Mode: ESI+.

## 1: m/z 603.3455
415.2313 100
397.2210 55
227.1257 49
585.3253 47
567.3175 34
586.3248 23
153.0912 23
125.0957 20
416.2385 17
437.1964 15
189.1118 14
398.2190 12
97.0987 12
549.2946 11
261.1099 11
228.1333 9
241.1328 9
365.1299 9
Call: Best ion formula, uncertain: C30H51O12+. Retention 311 s.
Peak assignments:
585.3253 C30H49O11+ loss of H2O
567.3175 C30H47O10+ loss of 2 H2O
437.1964 C19H33O11+ loss of C11H18O
415.2313 C21H35O8+ loss of C9H16O4
397.2210 C21H33O7+
261.1099 C15H17O4+
227.1257 C12H19O4+
189.1118 C9H17O4+
153.0912 C9H13O2+
125.0957 C8H13O+

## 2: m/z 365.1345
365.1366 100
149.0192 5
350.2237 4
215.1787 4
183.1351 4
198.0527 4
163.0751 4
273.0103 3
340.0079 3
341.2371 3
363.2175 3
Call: The ion is C20H22NaO5+. This ion alone may not settle the call. Retention 317 s.

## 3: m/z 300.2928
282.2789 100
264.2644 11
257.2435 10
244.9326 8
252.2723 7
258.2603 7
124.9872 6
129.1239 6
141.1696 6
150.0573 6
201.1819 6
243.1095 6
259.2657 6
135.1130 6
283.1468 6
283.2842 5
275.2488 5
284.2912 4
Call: Best ion formula, uncertain: C18H38NO2+. Estimated probability 0.70. Retention 319 s.
Peak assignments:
282.2789 C18H36NO+ loss of H2O
264.2644 C18H34N+ loss of 2 H2O
257.2435 C16H33O2+ loss of C2H5N
201.1819 C12H25O2+ loss of C6H13N

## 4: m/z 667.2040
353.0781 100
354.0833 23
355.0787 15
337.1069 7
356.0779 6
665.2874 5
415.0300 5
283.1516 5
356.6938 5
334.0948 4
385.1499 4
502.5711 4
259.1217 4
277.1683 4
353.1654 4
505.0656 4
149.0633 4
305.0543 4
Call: Best ion formula, uncertain: C32H36NaO14+. This scan alone may not settle the call. Estimated probability 0.69. Retention 321 s.
Peak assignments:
505.0656 C24H18NaO11+ loss of C8H18O3
415.0300 C19H11O11+
385.1499 C18H25O9+

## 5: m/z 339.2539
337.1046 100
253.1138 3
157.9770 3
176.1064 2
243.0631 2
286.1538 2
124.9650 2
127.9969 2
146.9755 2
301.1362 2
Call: Best ion formula, uncertain: C18H36NaO4+. Some main peaks are unassigned, so the spectrum may be mixed. Retention 326 s.

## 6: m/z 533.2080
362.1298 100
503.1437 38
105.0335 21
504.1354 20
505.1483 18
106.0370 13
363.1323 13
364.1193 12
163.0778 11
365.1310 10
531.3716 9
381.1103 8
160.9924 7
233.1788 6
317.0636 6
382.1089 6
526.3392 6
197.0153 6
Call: [M+H]+ of C26H25FN8O4, probably C#CCN(Cc1cc2c(=O)[nH]c(C)nc2cc1C)c1ccc(C(=O)NC(CCc2nn[nH]n2)C(=O)O)c(F)c1. Likely class: Benzene and substituted derivatives. Estimated probability 0.76. Retention 354 s.
Ranked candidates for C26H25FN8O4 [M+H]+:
C#CCN(Cc1cc2c(=O)[nH]c(C)nc2cc1C)c1ccc(C(=O)NC(CCc2nn[nH]n2)C(=O)O)c(F)c1 0.76
other 0.24

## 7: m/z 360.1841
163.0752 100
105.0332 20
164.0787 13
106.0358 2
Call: [M+NH4]+ of C20H22O5; probably Di(propylene glycol) dibenzoate, CC(COCC(C)OC(=O)c1ccccc1)OC(=O)c1ccccc1 or a near isomer. Likely class: Benzene and substituted derivatives. Estimated probability 0.83. Retention 361 s.
Ranked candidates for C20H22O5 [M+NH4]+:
Di(propylene glycol) dibenzoate, CC(COCC(C)OC(=O)c1ccccc1)OC(=O)c1ccccc1 0.31
2-(2-benzoyloxypropoxy)propyl benzoate, CC(COC(=O)c1ccccc1)OCC(C)OC(=O)c1ccccc1 0.14
2-(1-benzoyloxypropan-2-yloxy)propyl benzoate, CC(COC(=O)c1ccccc1)OC(C)COC(=O)c1ccccc1 0.06
3-(3-benzoyloxypropoxy)propyl benzoate, O=C(OCCCOCCCOC(=O)c1ccccc1)c1ccccc1 0.04
other 0.45
Peak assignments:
163.0752 C10H11O2+ loss of C10H15NO3
105.0332 C7H5O+

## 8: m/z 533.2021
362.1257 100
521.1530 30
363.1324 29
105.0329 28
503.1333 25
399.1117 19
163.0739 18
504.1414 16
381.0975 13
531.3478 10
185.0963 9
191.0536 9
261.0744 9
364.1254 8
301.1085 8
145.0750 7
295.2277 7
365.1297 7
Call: [M+H]+ of C26H25FN8O4, probably C#CCN(Cc1cc2c(=O)[nH]c(C)nc2cc1C)c1ccc(C(=O)NC(CCc2nn[nH]n2)C(=O)O)c(F)c1. This scan alone may not settle the call. Estimated probability 0.72. Retention 368 s.
Ranked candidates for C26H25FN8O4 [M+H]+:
C#CCN(Cc1cc2c(=O)[nH]c(C)nc2cc1C)c1ccc(C(=O)NC(CCc2nn[nH]n2)C(=O)O)c(F)c1 0.72
other 0.28

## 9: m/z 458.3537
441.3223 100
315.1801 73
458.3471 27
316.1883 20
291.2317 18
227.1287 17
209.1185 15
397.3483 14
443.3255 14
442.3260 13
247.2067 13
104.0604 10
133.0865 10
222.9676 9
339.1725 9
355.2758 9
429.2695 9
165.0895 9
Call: [M+NH4]+ of C25H44O6; a weak lead is CCCCCCC(C)(C)c1ccc(OCCOCCOCCOCCOCCO)cc1 or something close to it. Estimated probability 0.50. Retention 387 s.
Ranked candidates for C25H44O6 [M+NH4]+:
CCCCCCC(C)(C)c1ccc(OCCOCCOCCOCCOCCO)cc1 0.42
CCCCCCCCCc1ccc(OCCOCCOCCOCCOCCO)cc1 0.06
CCCCCC(C)(CC)c1ccc(OCCOCCOCCOCCOCCO)cc1 0.04
other 0.48
Peak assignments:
458.3471 precursor
441.3223 C25H45O6+ loss of NH3
315.1801 C16H27O6+ loss of C9H21N
247.2067 C17H27O+
165.0895 C10H13O2+

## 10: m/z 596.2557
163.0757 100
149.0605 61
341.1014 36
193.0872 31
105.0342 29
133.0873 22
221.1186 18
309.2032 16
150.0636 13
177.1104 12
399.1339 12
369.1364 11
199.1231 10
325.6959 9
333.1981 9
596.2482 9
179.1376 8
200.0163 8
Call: Best ion formula, uncertain: C25H42NO15+. Estimated probability 0.55. Retention 389 s.
Peak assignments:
596.2482 precursor
369.1364 C14H25O11+
309.2032 C18H29O4+
200.0163 C7H6NO6+
177.1104 C8H17O4+
163.0757 C10H11O2+
149.0605 C9H9O2+
105.0342 C7H5O+

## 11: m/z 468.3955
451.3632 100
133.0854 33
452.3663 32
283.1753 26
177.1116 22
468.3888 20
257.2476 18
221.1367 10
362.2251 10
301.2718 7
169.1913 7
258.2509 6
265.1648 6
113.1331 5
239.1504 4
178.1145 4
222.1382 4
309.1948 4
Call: [M+NH4]+ of C24H50O7; a weak lead is Hexaethylene glycol monododecyl ether, CCCCCCCCCCCCOCCOCCOCCOCCOCCOCCO or something close to it. Estimated probability 0.67. Retention 399 s.
Ranked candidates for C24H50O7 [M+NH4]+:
Hexaethylene glycol monododecyl ether, CCCCCCCCCCCCOCCOCCOCCOCCOCCOCCO 0.67
other 0.33
Peak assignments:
468.3888 precursor
451.3632 C24H51O7+ loss of NH3
283.1753 C12H27O7+ loss of C12H27N
257.2476 C16H33O2+
113.1331 C8H17+

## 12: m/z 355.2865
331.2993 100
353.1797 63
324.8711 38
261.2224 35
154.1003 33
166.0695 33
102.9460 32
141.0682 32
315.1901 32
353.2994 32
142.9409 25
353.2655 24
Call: Best ion formula, uncertain: C21H39O4+. This scan alone may not settle the call. Retention 402 s.

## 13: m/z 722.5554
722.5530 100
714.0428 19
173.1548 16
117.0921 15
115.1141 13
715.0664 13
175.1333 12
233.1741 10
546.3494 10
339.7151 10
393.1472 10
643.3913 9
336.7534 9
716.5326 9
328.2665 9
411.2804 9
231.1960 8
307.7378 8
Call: Best ion formula, uncertain: C42H76NO8+. This ion alone may not settle the call. Retention 422 s.

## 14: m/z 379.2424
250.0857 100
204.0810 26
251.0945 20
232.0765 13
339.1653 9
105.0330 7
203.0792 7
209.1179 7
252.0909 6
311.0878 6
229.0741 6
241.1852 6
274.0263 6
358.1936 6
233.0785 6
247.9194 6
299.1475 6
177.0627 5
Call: [M+NH4]+ of C24H27NO2, probably Octocrylene, CCCCC(CC)COC(=O)C(C#N)=C(c1ccccc1)c1ccccc1. Likely class: Benzene and substituted derivatives. Estimated probability 0.74. Retention 438 s.
Ranked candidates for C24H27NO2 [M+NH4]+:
Octocrylene, CCCCC(CC)COC(=O)C(C#N)=C(c1ccccc1)c1ccccc1 0.74
octan-2-yl 2-cyano-3,3-diphenylprop-2-enoate, CCCCCCC(C)OC(=O)C(C#N)=C(c1ccccc1)c1ccccc1 0.04
other 0.22
Peak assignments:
250.0857 C16H12NO2+ (piece *OC(=O)C(C#N)=C(c1ccccc1)c1ccccc1)
204.0810 C15H10N+ (piece *C(C#N)=C(c1ccccc1)c1ccccc1)
203.0792 C11H11N2O2+ loss of C13H20
105.0330 C7H5O+

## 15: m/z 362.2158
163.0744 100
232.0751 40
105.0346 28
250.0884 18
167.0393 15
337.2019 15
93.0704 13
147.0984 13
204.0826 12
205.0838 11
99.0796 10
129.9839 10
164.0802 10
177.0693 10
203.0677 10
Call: [M+H]+ of C24H27NO2, probably Octocrylene, CCCCC(CC)COC(=O)C(C#N)=C(c1ccccc1)c1ccccc1. Likely class: Benzene and substituted derivatives. Estimated probability 0.84. Retention 439 s.
Ranked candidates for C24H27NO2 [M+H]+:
Octocrylene, CCCCC(CC)COC(=O)C(C#N)=C(c1ccccc1)c1ccccc1 0.84
octan-2-yl 2-cyano-3,3-diphenylprop-2-enoate, CCCCCCC(C)OC(=O)C(C#N)=C(c1ccccc1)c1ccccc1 0.05
other 0.11
Peak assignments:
232.0751 C16H10NO+ (piece *C(=O)C(C#N)=C(c1ccccc1)c1ccccc1)
177.0693 C14H9+ loss of C10H19NO2
163.0744 C10H11O2+ loss of C14H17N
105.0346 C7H5O+
99.0796 C6H11O+
93.0704 C7H9+

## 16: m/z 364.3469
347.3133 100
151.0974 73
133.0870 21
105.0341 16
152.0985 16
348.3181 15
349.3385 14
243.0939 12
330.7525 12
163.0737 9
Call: C20H46NO4+; most likely C20H42O4 as [M+NH4]+. No structure assigned. Estimated probability 0.88. Retention 442 s.
Ranked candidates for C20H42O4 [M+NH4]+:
2-[2-(2-tetradecoxyethoxy)ethoxy]ethanol, CCCCCCCCCCCCCCOCCOCCOCCO 0.45
CC(C)CCCCCCCCCCCOCCOCCOCCO (in silico) 0.04
other 0.51
Peak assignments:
347.3133 C20H43O4+ loss of NH3
151.0974 C6H15O4+

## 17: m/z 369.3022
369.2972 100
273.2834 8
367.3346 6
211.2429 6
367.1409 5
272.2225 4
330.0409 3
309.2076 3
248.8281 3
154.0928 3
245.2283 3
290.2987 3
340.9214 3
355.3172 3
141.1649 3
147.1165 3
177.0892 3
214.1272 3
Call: Best ion formula, uncertain: C22H41O4+. This scan alone may not settle the call. Retention 444 s.

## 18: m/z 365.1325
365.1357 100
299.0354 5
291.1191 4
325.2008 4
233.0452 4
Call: The ion is C20H22NaO5+. This ion alone may not settle the call. Retention 454 s.

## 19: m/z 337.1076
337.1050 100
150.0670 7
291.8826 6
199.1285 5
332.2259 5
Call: Best ion formula, uncertain: C18H18NaO5+. This ion alone may not settle the call. Retention 459 s.

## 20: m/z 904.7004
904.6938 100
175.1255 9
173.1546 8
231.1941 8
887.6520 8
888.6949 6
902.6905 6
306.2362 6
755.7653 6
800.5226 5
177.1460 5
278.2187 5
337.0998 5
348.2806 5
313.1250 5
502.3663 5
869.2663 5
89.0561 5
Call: Best ion formula, uncertain: C46H98NO15+. This ion alone may not settle the call. Retention 474 s.

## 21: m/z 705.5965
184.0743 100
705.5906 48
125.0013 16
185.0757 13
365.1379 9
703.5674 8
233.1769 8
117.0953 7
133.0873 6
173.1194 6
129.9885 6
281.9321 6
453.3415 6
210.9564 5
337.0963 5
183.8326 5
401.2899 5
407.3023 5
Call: C39H82N2O6P+; most likely C39H81N2O6P as [M+H]+. No structure assigned. Likely class: Sphingolipids. Estimated probability 0.89. Retention 496 s.
Peak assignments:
705.5906 precursor
453.3415 C22H50N2O5P+
407.3023 C20H44N2O4P+

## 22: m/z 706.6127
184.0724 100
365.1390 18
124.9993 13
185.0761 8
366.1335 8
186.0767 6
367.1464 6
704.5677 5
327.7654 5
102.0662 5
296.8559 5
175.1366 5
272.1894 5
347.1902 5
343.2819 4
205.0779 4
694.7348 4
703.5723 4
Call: Best ion formula, uncertain: C40H85NO6P+. Estimated probability 0.64. Retention 508 s.
Peak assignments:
184.0724 C5H15NO4P+
124.9993 C2H6O4P+

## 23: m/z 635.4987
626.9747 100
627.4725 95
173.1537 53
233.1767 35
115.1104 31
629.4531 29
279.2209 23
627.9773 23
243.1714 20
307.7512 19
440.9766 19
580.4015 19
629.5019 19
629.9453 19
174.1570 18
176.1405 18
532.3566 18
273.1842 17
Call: Best ion formula, uncertain: C37H67N2O6+. This ion alone may not settle the call. Retention 540 s.

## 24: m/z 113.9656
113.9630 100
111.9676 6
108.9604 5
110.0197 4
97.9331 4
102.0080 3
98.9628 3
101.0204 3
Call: Reads as inorganic or metal-containing ion. Estimated probability 0.80. Retention 597 s.

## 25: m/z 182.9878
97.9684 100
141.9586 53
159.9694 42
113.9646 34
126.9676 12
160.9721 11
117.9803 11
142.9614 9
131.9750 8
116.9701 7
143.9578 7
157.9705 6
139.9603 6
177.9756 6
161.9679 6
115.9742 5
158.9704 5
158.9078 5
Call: Reads as inorganic or metal-containing ion. Estimated probability 0.80. Retention 597 s.

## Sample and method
Sample origin: Homo sapiens
MS platform: maXis
Material: skin swab
Study: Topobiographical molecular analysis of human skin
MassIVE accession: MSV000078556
